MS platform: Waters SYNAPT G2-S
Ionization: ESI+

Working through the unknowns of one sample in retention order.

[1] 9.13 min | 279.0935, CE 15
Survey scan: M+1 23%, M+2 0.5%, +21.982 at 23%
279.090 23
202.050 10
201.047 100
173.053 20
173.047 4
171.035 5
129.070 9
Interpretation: Tentatively Triphenylphosphine oxide, O=P(c1ccccc1)(c1ccccc1)c1ccccc1 (C18H15OP, [M+H]+).
Structure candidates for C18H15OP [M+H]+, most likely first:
Triphenylphosphine oxide, O=P(c1ccccc1)(c1ccccc1)c1ccccc1 0.68
not listed 0.32
Peaks:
279.090: precursor
201.047: C12H10OP+ (loss of C6H6)

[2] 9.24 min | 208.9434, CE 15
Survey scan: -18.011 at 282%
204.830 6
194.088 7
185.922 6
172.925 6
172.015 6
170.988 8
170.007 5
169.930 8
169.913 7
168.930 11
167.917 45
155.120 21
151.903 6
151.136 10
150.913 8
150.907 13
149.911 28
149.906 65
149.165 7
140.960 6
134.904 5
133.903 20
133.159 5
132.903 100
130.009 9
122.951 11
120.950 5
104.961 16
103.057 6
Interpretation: Likely inorganic or metal-containing ion.

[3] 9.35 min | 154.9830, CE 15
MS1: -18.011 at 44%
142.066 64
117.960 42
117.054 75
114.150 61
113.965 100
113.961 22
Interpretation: Unknown.
